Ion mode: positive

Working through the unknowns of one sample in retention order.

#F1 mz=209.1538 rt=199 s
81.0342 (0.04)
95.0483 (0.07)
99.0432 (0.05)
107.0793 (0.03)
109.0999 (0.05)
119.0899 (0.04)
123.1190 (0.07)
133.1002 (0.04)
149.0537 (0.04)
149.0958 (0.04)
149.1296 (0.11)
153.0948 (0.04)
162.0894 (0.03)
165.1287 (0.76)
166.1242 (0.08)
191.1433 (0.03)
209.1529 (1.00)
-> Ion formula probably C13H21O2+.

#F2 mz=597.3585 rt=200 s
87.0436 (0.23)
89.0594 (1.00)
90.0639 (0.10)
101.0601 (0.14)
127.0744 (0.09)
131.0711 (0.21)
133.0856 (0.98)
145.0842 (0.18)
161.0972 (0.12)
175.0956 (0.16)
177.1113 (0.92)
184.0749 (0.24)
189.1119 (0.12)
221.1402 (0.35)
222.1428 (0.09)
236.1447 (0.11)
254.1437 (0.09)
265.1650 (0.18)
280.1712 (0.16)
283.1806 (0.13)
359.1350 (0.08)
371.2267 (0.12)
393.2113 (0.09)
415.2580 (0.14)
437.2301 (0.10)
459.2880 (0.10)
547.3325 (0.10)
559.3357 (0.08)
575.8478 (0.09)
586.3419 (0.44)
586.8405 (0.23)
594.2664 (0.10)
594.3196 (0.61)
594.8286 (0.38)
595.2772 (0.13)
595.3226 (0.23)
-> By mass alone: 133.0856 C6H13O3+, 101.0601 C5H9O2+, 89.0594 C4H9O2+, 87.0436 C4H7O2+.

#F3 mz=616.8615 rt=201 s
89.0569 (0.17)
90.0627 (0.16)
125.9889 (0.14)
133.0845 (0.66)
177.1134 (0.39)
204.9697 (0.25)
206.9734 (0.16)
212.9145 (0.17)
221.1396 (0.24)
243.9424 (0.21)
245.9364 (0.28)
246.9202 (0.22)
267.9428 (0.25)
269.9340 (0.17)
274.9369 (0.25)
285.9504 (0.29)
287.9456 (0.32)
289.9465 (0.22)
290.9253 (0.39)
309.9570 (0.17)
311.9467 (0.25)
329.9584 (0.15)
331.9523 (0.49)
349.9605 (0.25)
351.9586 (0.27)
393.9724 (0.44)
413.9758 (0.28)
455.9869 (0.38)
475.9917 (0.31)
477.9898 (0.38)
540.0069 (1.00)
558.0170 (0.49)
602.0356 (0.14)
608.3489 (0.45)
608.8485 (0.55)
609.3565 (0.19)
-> Reads as inorganic or metal-containing ion. This scan alone may not settle the call.

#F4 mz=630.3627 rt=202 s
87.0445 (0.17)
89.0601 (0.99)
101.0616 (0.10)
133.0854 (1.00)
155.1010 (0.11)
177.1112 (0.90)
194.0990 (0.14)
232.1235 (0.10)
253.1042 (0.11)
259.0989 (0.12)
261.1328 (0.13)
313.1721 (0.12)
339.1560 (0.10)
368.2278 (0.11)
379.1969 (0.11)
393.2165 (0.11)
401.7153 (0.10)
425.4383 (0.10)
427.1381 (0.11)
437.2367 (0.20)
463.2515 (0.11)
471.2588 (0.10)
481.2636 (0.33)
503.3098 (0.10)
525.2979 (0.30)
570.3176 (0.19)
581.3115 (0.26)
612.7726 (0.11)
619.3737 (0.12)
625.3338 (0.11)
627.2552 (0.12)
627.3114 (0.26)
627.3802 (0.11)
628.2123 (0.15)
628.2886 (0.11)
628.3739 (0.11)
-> By mass alone: 89.0601 C4H9O2+, 87.0445 C4H7O2+.

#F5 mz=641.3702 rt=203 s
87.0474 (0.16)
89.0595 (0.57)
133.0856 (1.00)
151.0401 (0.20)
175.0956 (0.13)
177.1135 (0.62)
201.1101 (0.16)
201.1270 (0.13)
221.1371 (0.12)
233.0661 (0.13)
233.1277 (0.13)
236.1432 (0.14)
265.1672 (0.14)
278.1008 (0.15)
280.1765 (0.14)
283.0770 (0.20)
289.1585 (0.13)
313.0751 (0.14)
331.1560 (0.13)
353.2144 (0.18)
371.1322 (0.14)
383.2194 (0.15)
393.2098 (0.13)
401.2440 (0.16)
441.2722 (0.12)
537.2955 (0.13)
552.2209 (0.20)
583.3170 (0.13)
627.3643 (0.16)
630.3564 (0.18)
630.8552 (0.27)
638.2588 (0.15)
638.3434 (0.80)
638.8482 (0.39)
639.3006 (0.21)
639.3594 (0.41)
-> By mass alone: 133.0856 C6H13O3+, 89.0595 C4H9O2+.

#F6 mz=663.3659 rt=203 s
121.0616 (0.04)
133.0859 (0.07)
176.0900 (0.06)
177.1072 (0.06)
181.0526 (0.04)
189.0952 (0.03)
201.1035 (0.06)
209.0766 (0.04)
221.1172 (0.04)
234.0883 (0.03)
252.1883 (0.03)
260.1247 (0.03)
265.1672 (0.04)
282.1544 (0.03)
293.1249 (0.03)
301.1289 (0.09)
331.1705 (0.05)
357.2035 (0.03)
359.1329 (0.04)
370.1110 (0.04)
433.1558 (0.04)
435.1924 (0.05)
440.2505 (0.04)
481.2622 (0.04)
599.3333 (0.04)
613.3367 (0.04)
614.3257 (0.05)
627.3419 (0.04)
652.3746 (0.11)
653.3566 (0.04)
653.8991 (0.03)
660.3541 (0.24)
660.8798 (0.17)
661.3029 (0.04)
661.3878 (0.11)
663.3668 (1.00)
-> Precursor loses 2 H2O to 627.3419. By mass alone: 133.0859 C6H13O3+.

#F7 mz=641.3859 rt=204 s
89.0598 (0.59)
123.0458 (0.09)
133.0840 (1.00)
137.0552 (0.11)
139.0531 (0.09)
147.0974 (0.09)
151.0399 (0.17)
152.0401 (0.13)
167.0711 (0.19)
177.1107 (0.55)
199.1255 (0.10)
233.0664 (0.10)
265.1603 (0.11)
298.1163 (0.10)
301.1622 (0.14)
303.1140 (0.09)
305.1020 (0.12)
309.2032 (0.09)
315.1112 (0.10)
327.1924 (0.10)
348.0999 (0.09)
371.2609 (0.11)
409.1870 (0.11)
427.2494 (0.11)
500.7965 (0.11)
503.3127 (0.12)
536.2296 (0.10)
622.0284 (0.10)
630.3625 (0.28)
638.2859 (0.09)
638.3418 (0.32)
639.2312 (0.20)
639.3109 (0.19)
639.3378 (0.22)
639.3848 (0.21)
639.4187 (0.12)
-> Ion formula probably C34H57O11+. This scan alone may not settle the call.

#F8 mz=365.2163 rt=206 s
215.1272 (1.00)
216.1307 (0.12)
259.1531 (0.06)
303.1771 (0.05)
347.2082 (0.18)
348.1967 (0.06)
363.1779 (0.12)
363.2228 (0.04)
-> Tentative formulas, best first: C17H33O8+ (score 0.59, explains 28%). Top candidate: [M+H]+ of C17H32O8. Under C17H33O8+: fragment formulas: 259.1531 C13H23O5+, 215.1272 C11H19O4+.

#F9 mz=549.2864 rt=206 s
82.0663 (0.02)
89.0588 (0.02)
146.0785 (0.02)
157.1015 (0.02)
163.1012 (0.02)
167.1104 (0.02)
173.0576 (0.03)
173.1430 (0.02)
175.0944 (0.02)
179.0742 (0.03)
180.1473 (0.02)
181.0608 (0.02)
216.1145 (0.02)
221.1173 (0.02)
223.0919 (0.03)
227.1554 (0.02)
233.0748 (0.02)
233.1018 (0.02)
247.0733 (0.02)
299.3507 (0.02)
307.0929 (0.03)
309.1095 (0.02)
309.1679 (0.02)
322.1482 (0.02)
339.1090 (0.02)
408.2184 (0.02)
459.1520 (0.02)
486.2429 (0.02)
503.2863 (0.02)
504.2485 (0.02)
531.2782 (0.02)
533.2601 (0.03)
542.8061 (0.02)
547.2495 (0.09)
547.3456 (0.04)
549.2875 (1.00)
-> By mass alone: 157.1015 C12H13+, 89.0588 C4H9O2+.

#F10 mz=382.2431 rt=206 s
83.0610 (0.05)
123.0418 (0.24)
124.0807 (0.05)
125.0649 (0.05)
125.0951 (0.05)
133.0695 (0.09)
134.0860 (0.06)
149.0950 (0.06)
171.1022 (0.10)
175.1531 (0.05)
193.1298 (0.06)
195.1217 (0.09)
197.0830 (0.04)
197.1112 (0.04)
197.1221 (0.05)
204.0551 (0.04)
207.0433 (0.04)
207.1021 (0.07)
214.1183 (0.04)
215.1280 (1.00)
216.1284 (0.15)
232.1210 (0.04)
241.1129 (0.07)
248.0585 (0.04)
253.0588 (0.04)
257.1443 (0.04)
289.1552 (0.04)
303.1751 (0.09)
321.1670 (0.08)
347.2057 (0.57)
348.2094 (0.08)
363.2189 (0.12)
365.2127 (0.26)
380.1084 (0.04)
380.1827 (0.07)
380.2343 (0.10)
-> Ion formula C17H36NO8+; adduct and structure open. This scan alone may not settle the call. Much of the strong signal is not assigned to this ion.

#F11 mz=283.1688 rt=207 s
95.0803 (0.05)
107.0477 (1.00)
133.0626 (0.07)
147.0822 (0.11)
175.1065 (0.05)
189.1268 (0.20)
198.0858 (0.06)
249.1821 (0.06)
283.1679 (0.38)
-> Ion formula probably C19H23O2+.

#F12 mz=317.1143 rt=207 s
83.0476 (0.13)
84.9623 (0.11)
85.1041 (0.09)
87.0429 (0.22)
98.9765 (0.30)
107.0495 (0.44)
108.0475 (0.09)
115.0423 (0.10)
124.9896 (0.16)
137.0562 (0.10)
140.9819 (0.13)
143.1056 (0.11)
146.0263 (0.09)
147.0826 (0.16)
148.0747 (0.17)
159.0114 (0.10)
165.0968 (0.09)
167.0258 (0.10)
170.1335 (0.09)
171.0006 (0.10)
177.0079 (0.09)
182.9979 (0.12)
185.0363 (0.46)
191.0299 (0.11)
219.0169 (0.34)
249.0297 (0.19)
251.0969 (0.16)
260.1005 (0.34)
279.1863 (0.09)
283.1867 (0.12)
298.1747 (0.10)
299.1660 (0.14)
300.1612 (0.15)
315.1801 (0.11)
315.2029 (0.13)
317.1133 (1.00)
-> Ion formula C19H18NaO3+; adduct and structure open. Another ion of the same compound would help confirm this. Much of the strong signal is not assigned to this ion.

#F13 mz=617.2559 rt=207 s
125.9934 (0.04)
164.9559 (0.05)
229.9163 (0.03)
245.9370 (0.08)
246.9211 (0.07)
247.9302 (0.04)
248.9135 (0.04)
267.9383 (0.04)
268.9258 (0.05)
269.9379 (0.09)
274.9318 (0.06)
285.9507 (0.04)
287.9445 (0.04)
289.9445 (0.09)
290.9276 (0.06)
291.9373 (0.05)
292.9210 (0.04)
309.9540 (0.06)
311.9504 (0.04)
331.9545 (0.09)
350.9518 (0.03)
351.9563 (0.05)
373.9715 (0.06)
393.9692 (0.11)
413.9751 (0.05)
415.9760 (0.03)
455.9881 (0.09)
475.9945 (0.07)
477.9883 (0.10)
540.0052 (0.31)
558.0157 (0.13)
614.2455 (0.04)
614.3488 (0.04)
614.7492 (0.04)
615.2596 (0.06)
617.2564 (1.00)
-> Ion formula probably C30H42NaO12+. This scan alone may not settle the call.

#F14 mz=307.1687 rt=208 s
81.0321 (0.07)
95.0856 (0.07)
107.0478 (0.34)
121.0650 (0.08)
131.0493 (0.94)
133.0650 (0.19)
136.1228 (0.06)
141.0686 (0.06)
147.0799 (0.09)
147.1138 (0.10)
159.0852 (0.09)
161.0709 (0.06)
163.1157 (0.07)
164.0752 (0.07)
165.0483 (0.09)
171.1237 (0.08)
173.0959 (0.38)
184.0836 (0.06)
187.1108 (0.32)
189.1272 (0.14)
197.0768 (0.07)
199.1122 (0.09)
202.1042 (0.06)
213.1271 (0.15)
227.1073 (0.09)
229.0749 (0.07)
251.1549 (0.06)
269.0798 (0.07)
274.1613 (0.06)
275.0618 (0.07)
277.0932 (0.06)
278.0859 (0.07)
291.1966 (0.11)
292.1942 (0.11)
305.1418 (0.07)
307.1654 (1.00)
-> By mass alone: 121.0650 C8H9O+, 95.0856 C7H11+.

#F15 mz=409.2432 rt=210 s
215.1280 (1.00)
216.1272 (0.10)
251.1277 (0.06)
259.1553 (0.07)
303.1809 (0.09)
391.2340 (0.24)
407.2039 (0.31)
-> [M+H]+ of C19H36O9; a weak lead is C#CCOCCOCCOCCOCCOCCOCCOCCOCCO or something close to it. This scan alone may not settle the call.
Possible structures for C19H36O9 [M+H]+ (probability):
  C#CCOCCOCCOCCOCCOCCOCCOCCOCCO, p=0.35
  CC(C)=CC(=O)OCCOCCOCCOCCOCCOCCOCCO, p=0.05
  none of these, p=0.60
Peak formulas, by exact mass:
  215.1280 = C11H19O4+
  303.1809 = C15H27O6+

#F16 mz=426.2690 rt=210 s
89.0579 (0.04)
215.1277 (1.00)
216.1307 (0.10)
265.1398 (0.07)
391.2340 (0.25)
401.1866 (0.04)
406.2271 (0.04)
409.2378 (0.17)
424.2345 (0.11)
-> Ion C19H40NO9+, likely [M+NH4]+ of C19H36O9; structure open. This scan alone may not settle the call.
Possible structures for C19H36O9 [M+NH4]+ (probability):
  O=C(O)CCCCCCCC(=O)OCCOCCOCCOCCOCCO (in silico), p=0.16
  none of these, p=0.84
Peak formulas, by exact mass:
  215.1277 = C11H19O4+
